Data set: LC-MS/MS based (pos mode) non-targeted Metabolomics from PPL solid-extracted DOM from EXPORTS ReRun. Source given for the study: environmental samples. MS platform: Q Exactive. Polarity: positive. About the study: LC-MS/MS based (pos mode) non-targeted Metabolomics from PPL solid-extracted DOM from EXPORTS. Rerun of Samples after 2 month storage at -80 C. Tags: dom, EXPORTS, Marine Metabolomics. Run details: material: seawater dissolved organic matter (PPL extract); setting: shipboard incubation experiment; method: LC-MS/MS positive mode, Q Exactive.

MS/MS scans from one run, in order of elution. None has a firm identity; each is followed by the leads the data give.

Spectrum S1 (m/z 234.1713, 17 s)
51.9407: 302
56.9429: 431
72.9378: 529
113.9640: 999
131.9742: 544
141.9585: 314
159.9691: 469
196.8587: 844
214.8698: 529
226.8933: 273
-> Ion formula C12H20N5+; adduct and structure open. This scan alone may not settle the call. Some main peaks are unassigned, so the spectrum may be mixed.

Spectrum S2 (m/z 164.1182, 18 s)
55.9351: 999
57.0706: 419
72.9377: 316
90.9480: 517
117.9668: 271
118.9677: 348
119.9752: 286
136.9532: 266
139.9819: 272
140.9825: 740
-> Reads as inorganic or metal-containing ion. Estimated probability 0.80.

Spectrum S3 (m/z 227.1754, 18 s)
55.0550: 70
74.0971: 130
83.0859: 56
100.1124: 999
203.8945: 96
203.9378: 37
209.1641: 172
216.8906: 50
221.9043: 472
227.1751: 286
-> [M+H]+ of C12H22N2O2; best candidate, uncertain: 1,8-diazacyclotetradecane-2,7-dione, O=C1CCCCC(=O)NCCCCCCN1. This scan alone may not settle the call. Estimated probability 0.59.
Candidates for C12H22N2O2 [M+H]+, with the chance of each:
  1,8-diazacyclotetradecane-2,7-dione, O=C1CCCCC(=O)NCCCCCCN1: 0.59
  something else: 0.41
Assigned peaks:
  55.0550: C4H7+
  74.0971: C4H12N+
  83.0859: C6H11+
  100.1124: C6H14N+
  227.1751: precursor

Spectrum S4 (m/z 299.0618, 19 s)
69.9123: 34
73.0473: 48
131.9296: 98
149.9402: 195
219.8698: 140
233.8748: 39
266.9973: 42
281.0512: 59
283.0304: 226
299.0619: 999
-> Reads as inorganic or metal-containing ion. This scan alone may not settle the call. Estimated probability 0.78.

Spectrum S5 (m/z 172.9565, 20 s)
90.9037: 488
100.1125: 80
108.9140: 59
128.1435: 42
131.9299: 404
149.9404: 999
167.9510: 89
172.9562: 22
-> Reads as inorganic or metal-containing ion. Estimated probability 0.80.

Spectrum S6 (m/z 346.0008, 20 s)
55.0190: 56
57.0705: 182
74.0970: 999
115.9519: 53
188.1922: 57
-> Reads as inorganic or metal-containing ion. This scan alone may not settle the call. Estimated probability 0.78.

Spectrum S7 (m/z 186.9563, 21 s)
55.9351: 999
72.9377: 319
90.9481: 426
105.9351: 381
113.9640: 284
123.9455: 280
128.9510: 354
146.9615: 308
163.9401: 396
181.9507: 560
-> Reads as inorganic or metal-containing ion. Estimated probability 0.80.

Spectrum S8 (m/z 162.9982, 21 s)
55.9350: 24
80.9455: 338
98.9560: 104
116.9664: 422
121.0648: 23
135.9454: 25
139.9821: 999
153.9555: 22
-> Reads as inorganic or metal-containing ion. Estimated probability 0.80.

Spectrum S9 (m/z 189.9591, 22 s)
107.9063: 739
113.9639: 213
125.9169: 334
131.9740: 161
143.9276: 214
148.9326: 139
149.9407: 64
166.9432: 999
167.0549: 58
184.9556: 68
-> Reads as inorganic or metal-containing ion. Estimated probability 0.80.

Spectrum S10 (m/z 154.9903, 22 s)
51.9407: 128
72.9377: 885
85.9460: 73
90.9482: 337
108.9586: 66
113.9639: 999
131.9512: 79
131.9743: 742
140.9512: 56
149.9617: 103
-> Reads as inorganic or metal-containing ion. Estimated probability 0.80.

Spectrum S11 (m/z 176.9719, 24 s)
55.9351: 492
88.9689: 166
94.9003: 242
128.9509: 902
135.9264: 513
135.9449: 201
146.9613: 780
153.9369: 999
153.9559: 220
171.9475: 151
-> Reads as inorganic or metal-containing ion. Estimated probability 0.80.

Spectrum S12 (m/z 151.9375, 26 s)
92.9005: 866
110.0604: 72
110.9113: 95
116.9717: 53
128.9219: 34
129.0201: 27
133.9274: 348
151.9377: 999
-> Reads as inorganic or metal-containing ion. Estimated probability 0.80.

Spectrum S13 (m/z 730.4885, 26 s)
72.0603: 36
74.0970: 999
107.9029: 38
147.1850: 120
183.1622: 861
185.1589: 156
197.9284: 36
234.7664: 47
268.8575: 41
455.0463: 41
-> Tentative formulas, best first: C42H68NO9+, score 0.24. Low-mass fragments fit 74.0970 C4H12N+.

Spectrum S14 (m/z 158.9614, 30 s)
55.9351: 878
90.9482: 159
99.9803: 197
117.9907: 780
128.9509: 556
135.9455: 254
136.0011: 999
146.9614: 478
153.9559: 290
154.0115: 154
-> Reads as inorganic or metal-containing ion. Estimated probability 0.80.

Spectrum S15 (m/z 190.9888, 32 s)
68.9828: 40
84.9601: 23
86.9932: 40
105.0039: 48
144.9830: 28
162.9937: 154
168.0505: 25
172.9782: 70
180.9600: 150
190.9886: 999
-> Mass differences fit H2O to 172.9782, CO to 162.9937, CH2O2 to 144.9830.
